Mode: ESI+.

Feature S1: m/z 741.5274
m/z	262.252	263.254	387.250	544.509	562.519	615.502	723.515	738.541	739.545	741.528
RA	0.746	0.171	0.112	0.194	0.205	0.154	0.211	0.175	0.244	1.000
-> Tentative composition C41H75NO8P+. The selected precursor is its M+1 isotope peak. Observed at 10.4 min.

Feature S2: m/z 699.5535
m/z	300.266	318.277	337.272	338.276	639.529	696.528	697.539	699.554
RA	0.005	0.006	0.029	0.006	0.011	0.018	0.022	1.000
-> Tentative composition C42H76NaO6+. Observed at 11.4 min.

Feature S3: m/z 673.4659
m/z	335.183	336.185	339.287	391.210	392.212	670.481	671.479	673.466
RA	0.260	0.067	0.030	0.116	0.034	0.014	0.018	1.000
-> Tentative composition C38H66NaO8+. Observed at 9.8 min.

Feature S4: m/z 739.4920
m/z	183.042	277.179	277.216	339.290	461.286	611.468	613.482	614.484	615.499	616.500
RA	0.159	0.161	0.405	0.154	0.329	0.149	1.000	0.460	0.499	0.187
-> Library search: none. No confident formula. Observed at 10.8 min.

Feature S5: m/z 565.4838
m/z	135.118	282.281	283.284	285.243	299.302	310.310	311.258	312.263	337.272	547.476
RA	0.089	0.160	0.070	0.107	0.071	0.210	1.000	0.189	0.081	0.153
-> Likely formula C35H64O5 ([M+H]+, ion C35H65O5+). Likely class: Glycerolipids. Observed at 10.0 min.

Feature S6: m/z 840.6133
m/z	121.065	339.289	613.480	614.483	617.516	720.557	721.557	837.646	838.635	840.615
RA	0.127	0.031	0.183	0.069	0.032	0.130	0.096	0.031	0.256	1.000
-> Tentative composition C45H87NNaO11+. This ion alone may not settle the call. Observed at 11.3 min.

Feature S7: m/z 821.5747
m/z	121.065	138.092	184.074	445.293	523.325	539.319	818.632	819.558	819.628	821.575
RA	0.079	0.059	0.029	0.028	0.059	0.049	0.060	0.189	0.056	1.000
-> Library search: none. No confident formula. Small ions: 138.092 C8H12NO+, 121.065 C8H9O+. Observed at 10.3 min.

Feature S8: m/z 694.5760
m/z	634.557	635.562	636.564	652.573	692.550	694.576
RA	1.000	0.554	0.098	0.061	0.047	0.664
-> Likely inorganic or metal-containing ion. Observed at 12.0 min.

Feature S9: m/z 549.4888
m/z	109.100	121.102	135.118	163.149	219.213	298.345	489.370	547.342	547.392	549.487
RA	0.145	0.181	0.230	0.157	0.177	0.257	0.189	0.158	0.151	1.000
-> Assigned ions: 163.149 C12H19+, 135.118 C10H15+, 121.102 C9H13+. Tentative composition C35H65O4+. Observed at 10.5 min.

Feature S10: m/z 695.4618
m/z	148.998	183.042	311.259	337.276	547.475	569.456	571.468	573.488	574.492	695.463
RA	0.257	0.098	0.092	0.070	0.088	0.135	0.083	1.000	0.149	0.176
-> Tentative composition C37H69NaO8P+. Observed at 12.9 min.
Ranked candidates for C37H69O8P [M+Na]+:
CCCCCCC=CCCCCCCCC(=O)OCC(COP(=O)(O)OCC)OC(=O)CCCCCCCC=CCCCCCC, p=0.11
something else, p=0.89

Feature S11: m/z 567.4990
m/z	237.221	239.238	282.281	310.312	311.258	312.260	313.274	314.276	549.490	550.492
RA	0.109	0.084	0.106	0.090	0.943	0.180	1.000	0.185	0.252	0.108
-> Tentative composition C35H67O5+. Observed at 10.5 min.

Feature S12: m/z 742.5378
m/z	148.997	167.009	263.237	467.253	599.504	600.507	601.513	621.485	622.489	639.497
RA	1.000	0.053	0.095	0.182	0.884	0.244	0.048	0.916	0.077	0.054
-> Composition C41H77NO8P+; not identified further. Observed at 13.1 min.
Ranked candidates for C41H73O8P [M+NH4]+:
CCCCCC=CCC=CCCCCCCCC(=O)OCC(COP(=O)(O)OCC)OC(=O)CCCCCCCC=CCC=CCCCCC, p=0.30
CCCC=CCC=CCCCCCCCC(=O)OCC(COP(=O)(O)OCC)OC(=O)CCCCCCCCCC=CCC=CCCCCC, p=0.03
something else, p=0.67

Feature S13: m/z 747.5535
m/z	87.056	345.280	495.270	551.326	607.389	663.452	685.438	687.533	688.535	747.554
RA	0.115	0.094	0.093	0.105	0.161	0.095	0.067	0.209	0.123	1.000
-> Tentative composition C46H76NaO6+. Observed at 11.8 min.

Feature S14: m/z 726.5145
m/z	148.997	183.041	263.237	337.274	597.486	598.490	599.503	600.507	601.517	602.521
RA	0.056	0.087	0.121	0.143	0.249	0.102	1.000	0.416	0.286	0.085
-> Tentatively CCC=CCC=CCC=CCCCCCC(=O)OC(COC(=O)CCCCCCCCCC=CCCCCCCCC)COP(=O)(O)OCC or a related isomer (C41H73O8P, [M+H]+). The selected precursor is its M+1 isotope peak. Observed at 12.9 min.

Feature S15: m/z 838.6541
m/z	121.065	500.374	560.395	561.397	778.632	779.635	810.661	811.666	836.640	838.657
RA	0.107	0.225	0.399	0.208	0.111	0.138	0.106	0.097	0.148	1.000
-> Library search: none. No confident formula. Neutral losses: CO to 810.661. Small ions: 121.065 C8H9O+. Observed at 12.5 min.

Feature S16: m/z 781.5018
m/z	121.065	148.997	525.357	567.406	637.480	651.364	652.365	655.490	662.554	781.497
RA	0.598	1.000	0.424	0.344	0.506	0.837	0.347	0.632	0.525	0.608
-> Tentative composition C41H75NaO10P+. This ion alone may not settle the call. Observed at 11.8 min.

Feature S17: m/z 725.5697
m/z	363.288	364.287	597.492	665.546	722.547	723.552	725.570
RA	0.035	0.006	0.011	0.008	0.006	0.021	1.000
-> Tentative composition C44H78NaO6+. Observed at 11.5 min.

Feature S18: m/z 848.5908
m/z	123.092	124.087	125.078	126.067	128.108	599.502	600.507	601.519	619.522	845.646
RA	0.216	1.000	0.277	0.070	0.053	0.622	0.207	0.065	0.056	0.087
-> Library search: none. No confident formula. Small ions: 128.108 C7H14NO+, 124.087 C6H10N3+, 123.092 C7H11N2+. Observed at 13.1 min.

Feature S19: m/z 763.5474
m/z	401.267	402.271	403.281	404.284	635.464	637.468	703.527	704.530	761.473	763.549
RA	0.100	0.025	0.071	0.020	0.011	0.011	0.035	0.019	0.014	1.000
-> Fragment formulas: 703.527 C44H72NaO5+, 635.464 C39H64NaO5+, 403.281 C23H40NaO4+, 401.267 C23H38NaO4+. Tentative composition C46H76NaO7+. Observed at 11.4 min.

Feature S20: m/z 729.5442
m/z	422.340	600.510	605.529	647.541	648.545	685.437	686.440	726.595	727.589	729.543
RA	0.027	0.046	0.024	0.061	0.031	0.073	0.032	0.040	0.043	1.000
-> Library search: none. No confident formula. Observed at 12.3 min.

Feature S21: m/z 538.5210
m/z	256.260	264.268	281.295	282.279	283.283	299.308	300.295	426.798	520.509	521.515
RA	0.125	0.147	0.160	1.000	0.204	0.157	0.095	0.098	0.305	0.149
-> Tentatively the lipid Cer 34:1;O2 (C34H67NO3, [M+H]+). Observed at 11.2 min.

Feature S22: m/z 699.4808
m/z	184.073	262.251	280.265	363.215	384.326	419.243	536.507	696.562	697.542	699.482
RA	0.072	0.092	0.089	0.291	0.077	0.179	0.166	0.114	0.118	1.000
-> Tentative composition C40H68NaO8+. Observed at 10.2 min.

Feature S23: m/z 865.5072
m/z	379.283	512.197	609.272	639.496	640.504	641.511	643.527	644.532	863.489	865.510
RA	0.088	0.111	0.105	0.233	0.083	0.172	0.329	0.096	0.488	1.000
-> Tentative composition C48H74NaO12+. Observed at 13.2 min.

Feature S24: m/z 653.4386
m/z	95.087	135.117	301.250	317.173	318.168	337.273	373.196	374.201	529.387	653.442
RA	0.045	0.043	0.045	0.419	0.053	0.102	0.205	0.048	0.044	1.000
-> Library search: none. No confident formula. Small ions: 135.117 C10H15+. Observed at 10.1 min.

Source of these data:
Source given for the study: food metagenome
Instrument: maXis
This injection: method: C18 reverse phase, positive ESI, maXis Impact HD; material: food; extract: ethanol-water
Dataset: GFOP - Food - Plate1-26;28
MassIVE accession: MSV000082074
